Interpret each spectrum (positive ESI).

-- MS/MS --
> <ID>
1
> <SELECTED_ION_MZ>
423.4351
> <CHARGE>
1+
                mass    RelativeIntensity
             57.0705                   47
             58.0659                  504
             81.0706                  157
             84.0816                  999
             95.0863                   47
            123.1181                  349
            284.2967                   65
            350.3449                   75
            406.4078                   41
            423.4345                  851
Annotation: Tentatively N-(2,2,6,6-tetramethylpiperidin-4-yl)octadecanamide, CCCCCCCCCCCCCCCCCC(=O)NC1CC(C)(C)NC(C)(C)C1 or a related isomer (C27H54N2O, [M+H]+). This scan alone may not settle the call. Observed at 7.5 min.
Ranked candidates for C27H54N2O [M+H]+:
N-(2,2,6,6-tetramethylpiperidin-4-yl)octadecanamide, CCCCCCCCCCCCCCCCCC(=O)NC1CC(C)(C)NC(C)(C)C1 0.64
other 0.36
Peak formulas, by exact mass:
57.0705 = C4H9+
58.0659 = C3H8N+
81.0706 = C6H9+
84.0816 = C5H10N+
95.0863 = C7H11+
123.1181 = C9H15+
284.2967 = C18H38NO+ loss of C9H17N
350.3449 = C23H44NO+ loss of C4H11N
406.4078 = C27H52NO+ loss of NH3
423.4345 = C27H55N2O+ (precursor)

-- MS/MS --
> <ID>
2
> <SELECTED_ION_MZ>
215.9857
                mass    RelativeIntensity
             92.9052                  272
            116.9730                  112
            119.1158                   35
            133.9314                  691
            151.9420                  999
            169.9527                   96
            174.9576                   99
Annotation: Reads as inorganic or metal-containing ion. Observed at 7.5 min.

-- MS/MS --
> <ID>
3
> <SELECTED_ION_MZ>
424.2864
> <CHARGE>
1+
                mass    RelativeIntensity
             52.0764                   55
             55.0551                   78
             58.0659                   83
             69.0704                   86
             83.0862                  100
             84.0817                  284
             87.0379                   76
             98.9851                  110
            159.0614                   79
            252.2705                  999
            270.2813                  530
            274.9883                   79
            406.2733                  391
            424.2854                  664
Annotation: Likely formula C20H42NO6P ([M+H]+, ion C20H43NO6P+). Class: Glycerophospholipids. Observed at 7.6 min.
Peak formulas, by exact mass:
55.0551 = C4H7+
58.0659 = C3H8N+
69.0704 = C5H9+
83.0862 = C6H11+
84.0817 = C5H10N+
98.9851 = H4O4P+
252.2705 = C17H34N+ loss of C3H9O6P
270.2813 = C17H36NO+ loss of C3H7O5P
406.2733 = C20H41NO5P+ loss of H2O
424.2854 = C20H43NO6P+ (precursor)

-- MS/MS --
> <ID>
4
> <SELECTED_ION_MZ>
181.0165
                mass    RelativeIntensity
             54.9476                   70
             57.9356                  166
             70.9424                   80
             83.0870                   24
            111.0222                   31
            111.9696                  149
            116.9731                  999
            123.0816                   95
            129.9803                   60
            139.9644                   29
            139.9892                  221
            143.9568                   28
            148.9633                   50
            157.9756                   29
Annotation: Reads as inorganic or metal-containing ion. Observed at 7.6 min.

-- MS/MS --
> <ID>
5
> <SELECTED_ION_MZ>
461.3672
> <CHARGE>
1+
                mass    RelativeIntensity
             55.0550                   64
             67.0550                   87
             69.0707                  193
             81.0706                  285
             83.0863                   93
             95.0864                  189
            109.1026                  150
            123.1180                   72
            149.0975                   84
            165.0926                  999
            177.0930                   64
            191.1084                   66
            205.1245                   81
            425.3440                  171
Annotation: The ion is C29H49O4+. Class: Prenol lipids. This scan alone may not settle the call. Observed at 7.6 min.
Ranked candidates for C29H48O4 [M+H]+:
13'-carboxy-alpha-tocopherol, Cc1c(C)c2c(c(C)c1O)CCC(C)(CCCC(C)CCCC(C)CCCC(C)C(=O)O)O2 0.26
other 0.74
Peak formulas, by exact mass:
55.0550 = C4H7+
67.0550 = C5H7+
69.0707 = C5H9+
81.0706 = C6H9+
83.0863 = C6H11+
95.0864 = C7H11+
109.1026 = C8H13+
123.1180 = C9H15+
149.0975 = C10H13O+
165.0926 = C10H13O2+
177.0930 = C11H13O2+
191.1084 = C12H15O2+
205.1245 = C13H17O2+
425.3440 = C29H45O2+ loss of 2 H2O

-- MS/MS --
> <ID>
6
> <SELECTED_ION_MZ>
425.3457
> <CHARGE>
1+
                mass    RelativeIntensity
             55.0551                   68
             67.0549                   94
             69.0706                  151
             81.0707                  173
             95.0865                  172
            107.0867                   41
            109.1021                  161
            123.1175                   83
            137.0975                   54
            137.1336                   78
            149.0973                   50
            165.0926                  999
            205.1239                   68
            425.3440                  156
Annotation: Likely formula C29H44O2 ([M+H]+, ion C29H45O2+). Class: Prenol lipids. This scan alone may not settle the call. Observed at 7.6 min.
Ranked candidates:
alpha-Tocotrienol, CC(C)=CCCC(C)=CCCC(C)=CCCC1(C)CCc2c(C)c(O)c(C)c(C)c2O1 as [M+H]+ 0.40
C=C(CCC=C(C)CCC=C(C)CCC=C(C)C)CCc1c(C)c(O)c(C)c(C)c1O as [M+H]+ 0.06
CC(C)=CCCC(C)=CCCC(C)=CCCC(C)(O)CCc1c(C)c(O)c(C)c(C)c1O as [M+H-H2O]+ 0.04
C=CC(=C(C)CCC=C(C)CCCC(C)C)C1(C)CCc2c(C)c(O)c(C)c(C)c2O1 as [M+H]+ 0.04
CC(C)=CCCC(C)=CCCC(C)=CCCC(C)(O)CCc1c(C)c(C)c(O)c(O)c1C as [M+H-H2O]+ 0.03
other 0.43
Peak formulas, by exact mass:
55.0551 = C4H7+
67.0549 = C5H7+
69.0706 = C5H9+
81.0707 = C6H9+
95.0865 = C7H11+
107.0867 = C8H11+
109.1021 = C8H13+
123.1175 = C9H15+
137.0975 = C9H13O+
137.1336 = C10H17+
149.0973 = C10H13O+
165.0926 = C10H13O2+
205.1239 = C13H17O2+
425.3440 = C29H45O2+ (precursor)

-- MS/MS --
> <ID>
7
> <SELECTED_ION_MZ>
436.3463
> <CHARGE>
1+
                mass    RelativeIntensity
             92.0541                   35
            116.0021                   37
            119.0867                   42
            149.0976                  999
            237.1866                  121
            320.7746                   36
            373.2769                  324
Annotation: Best ion formula, uncertain: C26H46NO4+. This scan alone may not settle the call. Observed at 7.6 min.
Peak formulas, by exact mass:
119.0867 = C9H11+
149.0976 = C10H13O+
237.1866 = C15H25O2+ loss of C11H21NO2
373.2769 = C24H37O3+ loss of C2H9NO

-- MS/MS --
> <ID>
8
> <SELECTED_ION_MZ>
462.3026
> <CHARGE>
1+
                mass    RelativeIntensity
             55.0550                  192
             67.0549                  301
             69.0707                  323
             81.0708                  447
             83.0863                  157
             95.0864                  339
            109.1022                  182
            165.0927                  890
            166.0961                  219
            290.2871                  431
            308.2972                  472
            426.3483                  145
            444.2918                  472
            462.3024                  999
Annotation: Losses from the precursor: H2O to 444.2918. Candidate ion formulas, none certain: C30H40NO3+, score 0.66; C23H45NO6P+, score 0.31. Assuming C30H40NO3+: peaks explained: 444.2918 C30H38NO2+, 165.0927 C10H13O2+, 109.1022 C8H13+, 95.0864 C7H11+, 83.0863 C6H11+, 81.0708 C6H9+, 69.0707 C5H9+, 67.0549 C5H7+, 55.0550 C4H7+. Observed at 7.6 min.

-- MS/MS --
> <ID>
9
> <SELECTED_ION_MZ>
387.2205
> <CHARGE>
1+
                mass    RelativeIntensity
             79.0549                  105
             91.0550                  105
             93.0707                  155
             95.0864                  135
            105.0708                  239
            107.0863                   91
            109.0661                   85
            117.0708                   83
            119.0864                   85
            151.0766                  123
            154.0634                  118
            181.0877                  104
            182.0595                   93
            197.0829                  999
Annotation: Low-mass fragments fit 107.0863 C8H11+, 95.0864 C7H11+, 93.0707 C7H9+, 91.0550 C7H7+, 79.0549 C6H7+. Candidate ion formulas, none certain: C20H35O5S+, score 0.27; C23H31O5+, score 0.14. Observed at 7.6 min.

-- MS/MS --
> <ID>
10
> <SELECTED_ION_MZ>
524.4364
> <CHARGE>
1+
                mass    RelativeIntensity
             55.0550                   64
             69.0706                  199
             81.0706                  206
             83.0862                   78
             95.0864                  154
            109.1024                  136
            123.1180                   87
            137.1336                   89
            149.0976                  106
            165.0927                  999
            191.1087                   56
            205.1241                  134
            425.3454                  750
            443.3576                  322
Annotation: The ion is C31H58NO5+. This scan alone may not settle the call. Observed at 7.6 min.
Peak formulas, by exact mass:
55.0550 = C4H7+
69.0706 = C5H9+
81.0706 = C6H9+
83.0862 = C6H11+
95.0864 = C7H11+
109.1024 = C8H13+
123.1180 = C9H15+
137.1336 = C10H17+
149.0976 = C10H13O+
165.0927 = C10H13O2+
191.1087 = C12H15O2+
205.1241 = C13H17O2+
425.3454 = C29H45O2+ loss of C2H13NO3
443.3576 = C29H47O3+ loss of C2H11NO2

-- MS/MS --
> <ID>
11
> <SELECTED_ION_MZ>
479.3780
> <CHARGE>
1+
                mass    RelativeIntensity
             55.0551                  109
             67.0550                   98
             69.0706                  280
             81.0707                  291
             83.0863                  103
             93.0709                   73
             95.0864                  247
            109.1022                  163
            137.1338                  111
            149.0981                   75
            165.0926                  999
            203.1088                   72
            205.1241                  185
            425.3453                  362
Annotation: Tentatively Cc1c(C)c2c(c(C)c1O)CCC(C)(CCCC(C)CCCC(C)(O)CCC(O)C(C)(C)O)O2 or a related isomer (C29H50O5, [M+H]+). Class: Prenol lipids. Observed at 7.6 min.
Ranked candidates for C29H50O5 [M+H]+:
Cc1c(C)c2c(c(C)c1O)CCC(C)(CCCC(C)CCCC(C)(O)CCC(O)C(C)(C)O)O2 0.12
CCC(O)C(O)CCC(C)(O)CCCC(C)CCCC1(C)CCc2c(C)c(O)c(C)c(C)c2O1 0.06
Cc1c(C)c2c(c(C)c1O)CCC(C)(CCCC(CO)CCCC(CO)CCCC(C)CO)O2 0.04
other 0.78
Peak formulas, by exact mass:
55.0551 = C4H7+
67.0550 = C5H7+
69.0706 = C5H9+
81.0707 = C6H9+
83.0863 = C6H11+
93.0709 = C7H9+
95.0864 = C7H11+
109.1022 = C8H13+
137.1338 = C10H17+
149.0981 = C10H13O+
165.0926 = C10H13O2+
203.1088 = C13H15O2+
205.1241 = C13H17O2+
425.3453 = C29H45O2+ loss of 3 H2O

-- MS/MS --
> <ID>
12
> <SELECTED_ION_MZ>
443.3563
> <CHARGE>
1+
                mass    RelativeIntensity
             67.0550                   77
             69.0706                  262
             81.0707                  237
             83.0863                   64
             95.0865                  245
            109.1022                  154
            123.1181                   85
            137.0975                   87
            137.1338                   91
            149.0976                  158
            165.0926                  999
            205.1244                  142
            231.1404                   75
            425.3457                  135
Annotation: The ion is C29H47O3+. Class: Prenol lipids. This scan alone may not settle the call. Observed at 7.6 min.
Ranked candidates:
CC(=CCCC(C)(O)C=Cc1c(C)c(O)c(C)c(C)c1O)CCC=C(C)CCCC(C)C as [M+H]+ 0.07
13'-carboxy-alpha-tocopherol, Cc1c(C)c2c(c(C)c1O)CCC(C)(CCCC(C)CCCC(C)CCCC(C)C(=O)O)O2 as [M+H-H2O]+ 0.04
other 0.89
Peak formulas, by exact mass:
67.0550 = C5H7+
69.0706 = C5H9+
81.0707 = C6H9+
83.0863 = C6H11+
95.0865 = C7H11+
109.1022 = C8H13+
123.1181 = C9H15+
137.0975 = C9H13O+
137.1338 = C10H17+
149.0976 = C10H13O+
165.0926 = C10H13O2+
205.1244 = C13H17O2+
231.1404 = C15H19O2+
425.3457 = C29H45O2+ loss of H2O

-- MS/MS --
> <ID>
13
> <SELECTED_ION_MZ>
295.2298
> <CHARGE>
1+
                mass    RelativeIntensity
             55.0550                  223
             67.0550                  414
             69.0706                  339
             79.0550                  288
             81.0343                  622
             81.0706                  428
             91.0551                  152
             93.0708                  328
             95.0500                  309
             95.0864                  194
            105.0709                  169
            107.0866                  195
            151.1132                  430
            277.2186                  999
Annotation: The ion is C18H31O3+. Class: Fatty Acyls. This scan alone may not settle the call. Observed at 7.7 min.
Peak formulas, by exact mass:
55.0550 = C4H7+
67.0550 = C5H7+
69.0706 = C5H9+
79.0550 = C6H7+
81.0343 = C5H5O+
81.0706 = C6H9+
91.0551 = C7H7+
93.0708 = C7H9+
95.0500 = C6H7O+
95.0864 = C7H11+
105.0709 = C8H9+ loss of C10H22O3
107.0866 = C8H11+ loss of C10H20O3
151.1132 = C10H15O+ loss of C8H16O2
277.2186 = C18H29O2+ loss of H2O

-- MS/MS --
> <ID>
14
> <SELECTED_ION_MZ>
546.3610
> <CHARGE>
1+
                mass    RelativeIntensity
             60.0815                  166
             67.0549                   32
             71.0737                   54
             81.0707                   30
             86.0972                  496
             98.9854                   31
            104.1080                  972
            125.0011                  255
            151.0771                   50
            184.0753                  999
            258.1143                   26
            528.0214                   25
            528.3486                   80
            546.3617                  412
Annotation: The ion is C26H54NNaO7P+. Class: Glycerophospholipids. This scan alone may not settle the call. Observed at 7.7 min.
Peak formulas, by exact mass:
60.0815 = C3H10N+
86.0972 = C5H12N+
104.1080 = C5H14NO+
151.0771 = C9H11O2+
528.3486 = C26H52NNaO6P+ loss of H2O

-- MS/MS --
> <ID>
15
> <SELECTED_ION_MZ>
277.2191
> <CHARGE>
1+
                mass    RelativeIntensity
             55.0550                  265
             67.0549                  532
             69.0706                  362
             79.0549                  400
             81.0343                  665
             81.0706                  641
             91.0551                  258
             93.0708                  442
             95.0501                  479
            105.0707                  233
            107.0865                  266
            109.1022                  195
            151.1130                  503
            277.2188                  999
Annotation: The ion is C18H29O2+. This scan alone may not settle the call. Observed at 7.7 min.
Peak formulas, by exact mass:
55.0550 = C4H7+
67.0549 = C5H7+
69.0706 = C5H9+
79.0549 = C6H7+ loss of C12H22O2
81.0343 = C5H5O+ loss of C13H24O
81.0706 = C6H9+ loss of C12H20O2
91.0551 = C7H7+ loss of C11H22O2
93.0708 = C7H9+ loss of C11H20O2
95.0501 = C6H7O+ loss of C12H22O
105.0707 = C8H9+ loss of C10H20O2
107.0865 = C8H11+ loss of C10H18O2
109.1022 = C8H13+ loss of C10H16O2
151.1130 = C10H15O+ loss of C8H14O
277.2188 = C18H29O2+ (precursor)

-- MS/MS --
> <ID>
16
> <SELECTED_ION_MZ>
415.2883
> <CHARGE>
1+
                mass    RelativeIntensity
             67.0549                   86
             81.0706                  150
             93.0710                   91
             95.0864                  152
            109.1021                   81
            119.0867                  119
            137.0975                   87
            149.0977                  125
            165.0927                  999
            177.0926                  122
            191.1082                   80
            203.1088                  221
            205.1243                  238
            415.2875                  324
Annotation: Tentatively 11'-Carboxy-alpha-tocotrienol, CC(=CCCC1(C)CCc2c(C)c(O)c(C)c(C)c2O1)CCC=C(C)CCC(=O)O or a related isomer (C26H38O4, [M+H]+). Observed at 7.7 min.
Ranked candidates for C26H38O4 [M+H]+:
11'-Carboxy-alpha-tocotrienol, CC(=CCCC1(C)CCc2c(C)c(O)c(C)c(C)c2O1)CCC=C(C)CCC(=O)O 0.41
other 0.59
Peak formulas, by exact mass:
67.0549 = C5H7+
81.0706 = C6H9+
93.0710 = C7H9+
95.0864 = C7H11+
109.1021 = C8H13+
119.0867 = C9H11+
137.0975 = C9H13O+
149.0977 = C10H13O+
165.0927 = C10H13O2+
177.0926 = C11H13O2+
191.1082 = C12H15O2+
203.1088 = C13H15O2+
205.1243 = C13H17O2+
415.2875 = C26H39O4+ (precursor)

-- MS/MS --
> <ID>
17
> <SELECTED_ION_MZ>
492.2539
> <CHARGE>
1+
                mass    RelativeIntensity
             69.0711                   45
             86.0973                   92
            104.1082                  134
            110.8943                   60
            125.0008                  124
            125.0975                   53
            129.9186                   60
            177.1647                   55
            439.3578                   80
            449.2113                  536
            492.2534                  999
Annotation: Low-mass fragments fit 104.1082 C5H14NO+, 86.0973 C5H12N+, 69.0711 C5H9+. Possible markers: 104.1082 (choline), 86.0973 (leucine or isoleucine immonium). Candidate ion formulas, none certain: C26H39NO6P+, score 0.16. Observed at 7.7 min.

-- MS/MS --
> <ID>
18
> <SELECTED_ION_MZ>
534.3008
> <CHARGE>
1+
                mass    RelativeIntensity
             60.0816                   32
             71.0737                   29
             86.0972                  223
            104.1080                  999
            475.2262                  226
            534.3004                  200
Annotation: Probably LPC 16:0, C24H50NO7P, as [M+K]+. This scan alone may not settle the call. Observed at 7.7 min.
Peak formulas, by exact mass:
86.0972 = C5H12N+
104.1080 = C5H14NO+
475.2262 = C21H41KO7P+ loss of C3H9N
534.3004 = C24H50KNO7P+ (precursor)

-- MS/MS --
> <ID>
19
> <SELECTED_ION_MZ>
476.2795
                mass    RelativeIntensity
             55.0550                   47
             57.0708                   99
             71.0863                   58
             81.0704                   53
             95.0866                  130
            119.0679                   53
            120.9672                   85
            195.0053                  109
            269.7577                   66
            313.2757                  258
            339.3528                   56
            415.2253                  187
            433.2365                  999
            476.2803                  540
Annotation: Tentatively the lipid LPE 16:0 (C21H44NO7P, [M+Na]+). Observed at 7.7 min.
Peak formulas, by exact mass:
55.0550 = C4H7+
57.0708 = C4H9+
71.0863 = C5H11+
81.0704 = C6H9+
95.0866 = C7H11+
120.9672 = C2H2O4P+
313.2757 = C19H37O3+ loss of C2H7NNaO4P
415.2253 = C19H37NaO6P+ loss of C2H7NO
433.2365 = C19H39NaO7P+ loss of C2H5N
476.2803 = C21H44NNaO7P+ (precursor)

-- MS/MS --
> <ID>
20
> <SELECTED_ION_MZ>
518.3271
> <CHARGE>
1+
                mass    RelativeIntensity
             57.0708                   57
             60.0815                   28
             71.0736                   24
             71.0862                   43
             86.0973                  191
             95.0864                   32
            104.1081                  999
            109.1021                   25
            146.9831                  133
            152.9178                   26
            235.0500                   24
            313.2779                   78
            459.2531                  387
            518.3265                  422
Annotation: Tentatively the lipid LPC 16:0 (C24H50NO7P, [M+Na]+). This scan alone may not settle the call. Observed at 7.7 min.
Peak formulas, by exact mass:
57.0708 = C4H9+
71.0862 = C5H11+
86.0973 = C5H12N+
104.1081 = C5H14NO+
459.2531 = C21H41NaO7P+ loss of C3H9N
518.3265 = C24H50NNaO7P+ (precursor)

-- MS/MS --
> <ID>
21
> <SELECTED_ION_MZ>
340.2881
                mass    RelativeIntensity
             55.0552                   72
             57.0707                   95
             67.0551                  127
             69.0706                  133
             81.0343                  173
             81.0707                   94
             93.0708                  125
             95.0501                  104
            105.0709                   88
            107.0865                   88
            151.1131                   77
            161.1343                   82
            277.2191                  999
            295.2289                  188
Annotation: Likely formula C20H34O3 ([M+NH4]+, ion C20H38NO3+). Observed at 7.7 min.
Ranked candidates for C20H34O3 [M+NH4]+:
ethyl 9-(5-pentylfuran-2-yl)nonanoate, CCCCCc1ccc(CCCCCCCCC(=O)OCC)o1 0.30
11-(5-pentylfuran-2-yl)undecanoic acid, CCCCCc1ccc(CCCCCCCCCCC(=O)O)o1 0.04
other 0.66
Peak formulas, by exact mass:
55.0552 = C4H7+
57.0707 = C4H9+
67.0551 = C5H7+
69.0706 = C5H9+
81.0343 = C5H5O+
81.0707 = C6H9+
93.0708 = C7H9+
95.0501 = C6H7O+
105.0709 = C8H9+
107.0865 = C8H11+
151.1131 = C10H15O+ loss of C10H23NO2
161.1343 = C12H17+ loss of C8H21NO3
277.2191 = C18H29O2+ loss of C2H9NO
295.2289 = C18H31O3+ loss of C2H7N

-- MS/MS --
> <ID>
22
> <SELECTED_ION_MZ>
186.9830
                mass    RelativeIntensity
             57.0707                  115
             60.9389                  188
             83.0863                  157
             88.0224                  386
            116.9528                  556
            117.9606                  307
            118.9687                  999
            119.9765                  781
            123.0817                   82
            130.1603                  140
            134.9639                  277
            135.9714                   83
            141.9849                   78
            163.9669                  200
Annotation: Reads as inorganic or metal-containing ion. Observed at 7.8 min.

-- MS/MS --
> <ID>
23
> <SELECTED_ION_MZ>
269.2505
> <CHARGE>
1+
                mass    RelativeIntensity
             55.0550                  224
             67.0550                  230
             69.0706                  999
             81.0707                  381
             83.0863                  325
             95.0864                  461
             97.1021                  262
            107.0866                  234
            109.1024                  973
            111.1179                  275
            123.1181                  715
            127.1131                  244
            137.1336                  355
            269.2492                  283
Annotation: Low-mass fragments fit 137.1336 C10H17+, 123.1181 C9H15+, 111.1179 C8H15+, 109.1024 C8H13+, 97.1021 C7H13+, 95.0864 C7H11+, 83.0863 C6H11+, 81.0707 C6H9+, 69.0706 C5H9+, 67.0550 C5H7+, 55.0550 C4H7+. Candidate ion formulas, none certain: C17H33O2+, score 0.41. Observed at 7.8 min.

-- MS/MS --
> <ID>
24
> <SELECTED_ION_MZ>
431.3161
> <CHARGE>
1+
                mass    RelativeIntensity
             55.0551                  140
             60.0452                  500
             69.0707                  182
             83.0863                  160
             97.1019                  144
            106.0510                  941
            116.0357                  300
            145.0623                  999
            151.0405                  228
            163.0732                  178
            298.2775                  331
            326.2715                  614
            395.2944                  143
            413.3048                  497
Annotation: Likely formula C22H42N2O6 ([M+H]+, ion C22H43N2O6+). Class: Carboxylic acids and derivatives. This scan alone may not settle the call. Observed at 7.8 min.
Ranked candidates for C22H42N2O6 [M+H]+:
N-3-hydroxy-13-methyl-hexadecanoyl glycyl-serine, CC(C)CCCCCCCCCCCC(O)CC(=O)NCC(=O)NC(CO)C(=O)O 0.17
CCCCCCCCCCCCCCC(O)CC(=O)NCC(=O)NC(CO)C(=O)O (in silico) 0.04
other 0.79
Peak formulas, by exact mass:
55.0551 = C4H7+
60.0452 = C2H6NO+
69.0707 = C5H9+
83.0863 = C6H11+
97.1019 = C7H13+
106.0510 = C3H8NO3+
116.0357 = C4H6NO3+
145.0623 = C5H9N2O3+
151.0405 = C8H7O3+
163.0732 = C5H11N2O4+
298.2775 = C18H36NO2+ loss of C4H7NO4
326.2715 = C19H36NO3+ loss of C3H7NO3
395.2944 = C22H39N2O4+ loss of 2 H2O
413.3048 = C22H41N2O5+ loss of H2O

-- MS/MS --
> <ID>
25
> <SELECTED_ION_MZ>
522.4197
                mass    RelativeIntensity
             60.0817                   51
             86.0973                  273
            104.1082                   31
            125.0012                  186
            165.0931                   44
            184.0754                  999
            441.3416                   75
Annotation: Low-mass fragments fit 86.0973 C5H12N+, 60.0817 C3H10N+. Observed at 7.8 min.

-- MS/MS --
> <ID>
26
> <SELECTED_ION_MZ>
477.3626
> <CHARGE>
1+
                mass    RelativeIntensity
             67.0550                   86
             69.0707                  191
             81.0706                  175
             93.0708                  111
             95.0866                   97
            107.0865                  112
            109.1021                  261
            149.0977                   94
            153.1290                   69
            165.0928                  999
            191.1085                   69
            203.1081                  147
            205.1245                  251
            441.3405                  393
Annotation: Likely formula C29H48O5 ([M+H]+, ion C29H49O5+). Class: Prenol lipids. Observed at 7.8 min.
Peak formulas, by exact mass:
67.0550 = C5H7+
69.0707 = C5H9+
81.0706 = C6H9+
93.0708 = C7H9+
95.0866 = C7H11+
107.0865 = C8H11+
109.1021 = C8H13+
149.0977 = C10H13O+
153.1290 = C10H17O+
165.0928 = C10H13O2+
191.1085 = C12H15O2+
203.1081 = C13H15O2+
205.1245 = C13H17O2+
441.3405 = C29H45O3+ loss of 2 H2O

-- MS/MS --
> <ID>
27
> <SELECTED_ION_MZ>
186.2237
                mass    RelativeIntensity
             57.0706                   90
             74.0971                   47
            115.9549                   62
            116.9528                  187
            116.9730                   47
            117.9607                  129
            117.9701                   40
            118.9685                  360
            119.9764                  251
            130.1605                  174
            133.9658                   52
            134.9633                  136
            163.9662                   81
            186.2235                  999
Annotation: The ion is C12H28N+. This scan alone may not settle the call. Observed at 7.8 min.

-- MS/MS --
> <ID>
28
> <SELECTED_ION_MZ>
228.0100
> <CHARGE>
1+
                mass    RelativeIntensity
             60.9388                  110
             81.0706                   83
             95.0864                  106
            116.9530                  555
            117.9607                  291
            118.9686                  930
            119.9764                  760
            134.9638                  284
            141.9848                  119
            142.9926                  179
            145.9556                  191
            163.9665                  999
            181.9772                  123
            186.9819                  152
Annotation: Reads as inorganic or metal-containing ion. Observed at 7.8 min.

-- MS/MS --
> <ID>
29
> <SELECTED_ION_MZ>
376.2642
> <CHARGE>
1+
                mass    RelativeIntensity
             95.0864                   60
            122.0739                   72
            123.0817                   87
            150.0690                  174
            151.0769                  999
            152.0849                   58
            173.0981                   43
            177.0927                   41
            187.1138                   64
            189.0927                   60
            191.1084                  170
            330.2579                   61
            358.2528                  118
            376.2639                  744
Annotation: Likely formula C21H33N3O3 ([M+H]+, ion C21H34N3O3+). Observed at 7.8 min.
Peak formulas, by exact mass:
95.0864 = C7H11+
123.0817 = C8H11O+
151.0769 = C9H11O2+
173.0981 = C12H13O+
177.0927 = C11H13O2+ loss of C10H21N3O
187.1138 = C13H15O+ loss of C8H19N3O2
189.0927 = C12H13O2+ loss of C9H21N3O
191.1084 = C12H15O2+ loss of C9H19N3O
330.2579 = C20H32N3O+ loss of CH2O2
358.2528 = C21H32N3O2+ loss of H2O
376.2639 = C21H34N3O3+ (precursor)

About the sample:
Organism or sample type: Mus musculus
Mass spectrometer: Q Exactive
Title: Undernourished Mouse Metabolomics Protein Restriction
